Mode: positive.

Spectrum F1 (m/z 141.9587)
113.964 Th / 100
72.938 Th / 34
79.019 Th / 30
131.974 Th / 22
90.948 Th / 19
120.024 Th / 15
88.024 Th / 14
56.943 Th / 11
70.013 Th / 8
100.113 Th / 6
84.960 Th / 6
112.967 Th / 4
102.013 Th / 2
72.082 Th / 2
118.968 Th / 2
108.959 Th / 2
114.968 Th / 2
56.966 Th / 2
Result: Likely inorganic or metal-containing ion. Eluted at 244 s.

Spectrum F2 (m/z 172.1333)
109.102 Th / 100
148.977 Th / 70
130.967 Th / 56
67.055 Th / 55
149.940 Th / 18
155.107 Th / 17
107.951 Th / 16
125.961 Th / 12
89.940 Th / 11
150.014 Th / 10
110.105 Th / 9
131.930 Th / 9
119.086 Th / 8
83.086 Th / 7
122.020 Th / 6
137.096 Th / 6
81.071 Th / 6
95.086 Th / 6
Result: C9H18NO2+; most likely C9H14O2 as [M+NH4]+. No structure assigned. Eluted at 245 s.

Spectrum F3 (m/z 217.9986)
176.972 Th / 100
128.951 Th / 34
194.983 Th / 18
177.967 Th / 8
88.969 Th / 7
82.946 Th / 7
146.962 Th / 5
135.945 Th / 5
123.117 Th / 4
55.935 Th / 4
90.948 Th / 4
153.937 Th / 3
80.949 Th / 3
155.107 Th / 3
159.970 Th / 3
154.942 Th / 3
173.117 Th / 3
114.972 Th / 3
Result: Likely inorganic or metal-containing ion. Eluted at 248 s.

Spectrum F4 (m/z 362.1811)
69.034 Th / 100 C4H5O+
155.070 Th / 23 C8H11O3+
90.977 Th / 16
125.096 Th / 15 C8H13O+
189.112 Th / 13 C9H17O4+
95.086 Th / 11 C7H11+
80.949 Th / 10
99.044 Th / 10 C5H7O2+
105.070 Th / 10 C8H9+
121.102 Th / 10 C9H13+
57.071 Th / 8 C4H9+
133.101 Th / 8 C10H13+
137.096 Th / 7 C9H13O+
93.070 Th / 7 C7H9+
291.195 Th / 7
193.122 Th / 7 C12H17O2+
71.086 Th / 7 C5H11+
107.086 Th / 6 C8H11+
Result: C16H28NO8+; most likely C16H24O8 as [M+NH4]+. No structure assigned. Eluted at 249 s.

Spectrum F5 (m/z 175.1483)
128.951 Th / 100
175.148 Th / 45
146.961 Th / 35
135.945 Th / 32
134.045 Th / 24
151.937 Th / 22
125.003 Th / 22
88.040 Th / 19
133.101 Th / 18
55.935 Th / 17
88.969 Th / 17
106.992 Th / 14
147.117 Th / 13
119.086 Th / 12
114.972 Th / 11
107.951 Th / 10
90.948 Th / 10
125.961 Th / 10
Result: Composition C13H19+; not identified further. A better scan would help confirm this. Some main peaks are unassigned, so the spectrum may be mixed. Eluted at 250 s.

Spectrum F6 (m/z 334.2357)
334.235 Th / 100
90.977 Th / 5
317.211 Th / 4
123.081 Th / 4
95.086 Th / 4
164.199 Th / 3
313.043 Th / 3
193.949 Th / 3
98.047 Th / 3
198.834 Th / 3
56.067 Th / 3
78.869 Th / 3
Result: Tentative composition C18H33NNaO3+. A better scan would help confirm this. Eluted at 252 s.

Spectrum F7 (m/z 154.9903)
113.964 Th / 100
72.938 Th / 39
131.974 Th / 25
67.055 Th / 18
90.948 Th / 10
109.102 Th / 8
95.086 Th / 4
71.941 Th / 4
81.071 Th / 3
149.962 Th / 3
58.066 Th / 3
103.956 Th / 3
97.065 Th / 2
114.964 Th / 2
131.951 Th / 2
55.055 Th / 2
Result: Likely inorganic or metal-containing ion. Eluted at 253 s.

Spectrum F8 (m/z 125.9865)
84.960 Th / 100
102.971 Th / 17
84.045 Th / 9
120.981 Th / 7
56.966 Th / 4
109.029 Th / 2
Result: Likely calcium adduct ion: CaC3H4NO2+. Eluted at 250 s.

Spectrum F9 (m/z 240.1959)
159.969 Th / 100
97.065 Th / 72 C6H9O+
223.169 Th / 64
95.086 Th / 63 C7H11+
131.974 Th / 51
121.101 Th / 45 C9H13+
69.071 Th / 44 C5H9+
177.980 Th / 42
205.159 Th / 35 C14H21O+
198.222 Th / 34
93.070 Th / 34 C7H9+
83.086 Th / 32 C6H11+
107.086 Th / 30 C8H11+
97.102 Th / 28 C7H13+
240.196 Th / 28 C14H26NO2+ (precursor)
81.071 Th / 27 C6H9+
55.019 Th / 27 C3H3O+
177.164 Th / 24 C13H21+
Result: Tentative composition C14H26NO2+. Eluted at 247 s.

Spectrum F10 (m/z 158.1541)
158.154 Th / 100 C9H20NO+ (precursor)
102.092 Th / 36 C5H12NO+
128.951 Th / 11
57.071 Th / 8 C4H9+
55.935 Th / 7
135.945 Th / 5
113.964 Th / 4
125.003 Th / 3
106.992 Th / 3
146.961 Th / 3
107.951 Th / 3
88.969 Th / 2
90.948 Th / 2
103.095 Th / 2
72.938 Th / 2
131.974 Th / 2
97.008 Th / 2
153.956 Th / 2
Result: C9H20NO+; most likely C9H19NO as [M+H]+. No structure assigned. Eluted at 246 s.
Ranked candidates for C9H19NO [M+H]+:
- 3-methyl-N-(2-methylpropyl)butanamide, CC(C)CNC(=O)CC(C)C 0.06
- N-(2-methylpropyl)pentanamide, CCCCC(=O)NCC(C)C 0.06
- N,N-dibutylformamide, CCCCN(C=O)CCCC 0.05
- not listed 0.83

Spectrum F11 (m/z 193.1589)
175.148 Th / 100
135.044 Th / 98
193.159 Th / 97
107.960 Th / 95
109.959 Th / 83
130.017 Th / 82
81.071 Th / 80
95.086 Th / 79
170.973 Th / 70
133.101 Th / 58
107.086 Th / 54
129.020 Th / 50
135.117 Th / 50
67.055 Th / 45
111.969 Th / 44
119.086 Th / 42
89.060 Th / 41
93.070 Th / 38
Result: Tentative composition C13H21O+. May be an in-source fragment. Eluted at 249 s.

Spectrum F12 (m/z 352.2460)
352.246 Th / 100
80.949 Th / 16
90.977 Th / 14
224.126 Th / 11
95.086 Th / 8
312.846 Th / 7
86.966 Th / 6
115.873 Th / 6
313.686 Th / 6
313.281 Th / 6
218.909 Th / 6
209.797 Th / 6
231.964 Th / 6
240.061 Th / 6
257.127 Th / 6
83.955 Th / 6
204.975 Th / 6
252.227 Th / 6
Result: Tentative composition C18H35NNaO4+. Another ion of the same compound would help confirm this. Eluted at 241 s.

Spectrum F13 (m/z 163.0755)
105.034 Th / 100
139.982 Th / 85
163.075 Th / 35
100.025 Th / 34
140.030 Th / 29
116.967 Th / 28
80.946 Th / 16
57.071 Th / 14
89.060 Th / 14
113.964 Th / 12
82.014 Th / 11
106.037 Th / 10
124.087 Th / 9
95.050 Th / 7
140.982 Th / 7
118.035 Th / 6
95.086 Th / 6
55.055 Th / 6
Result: Composition C10H11O2+; not identified further. Some main peaks are unassigned, so the spectrum may be mixed. Eluted at 246 s.

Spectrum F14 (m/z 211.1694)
149.060 Th / 100
95.086 Th / 74 C7H11+
105.034 Th / 65
81.071 Th / 52 C6H9+
83.086 Th / 40 C6H11+
175.148 Th / 39 C13H19+
81.034 Th / 33 C5H5O+
67.055 Th / 31 C5H7+
119.086 Th / 30
109.102 Th / 29 C8H13+
55.055 Th / 26 C4H7+
133.101 Th / 25 C10H13+
93.070 Th / 24 C7H9+
69.071 Th / 22 C5H9+
107.086 Th / 21 C8H11+
149.132 Th / 21 C11H17+
193.122 Th / 19
80.949 Th / 18
Result: C13H23O2+; most likely C13H22O2 as [M+H]+. No structure assigned. Eluted at 247 s.

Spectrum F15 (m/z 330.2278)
277.180 Th / 100 C17H25O3+
259.169 Th / 71 C17H23O2+
121.101 Th / 28 C9H13+
213.164 Th / 27 C16H21+
278.183 Th / 23
249.185 Th / 20
95.086 Th / 20 C7H11+
107.086 Th / 19 C8H11+
81.071 Th / 19 C6H9+
231.175 Th / 14 C16H23O+
109.102 Th / 14 C8H13+
260.173 Th / 14
133.101 Th / 13 C10H13+
131.086 Th / 12 C10H11+
93.070 Th / 11 C7H9+
295.191 Th / 11 C17H27O4+
277.216 Th / 11
79.055 Th / 11 C6H7+
Result: C17H32NO5+; most likely C17H28O5 as [M+NH4]+. No structure assigned. Eluted at 252 s.

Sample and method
Source: Homo sapiens
Mass spectrometer: Q Exactive
Study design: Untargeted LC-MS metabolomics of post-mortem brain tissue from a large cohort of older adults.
This injection: material: brain tissue
Dataset: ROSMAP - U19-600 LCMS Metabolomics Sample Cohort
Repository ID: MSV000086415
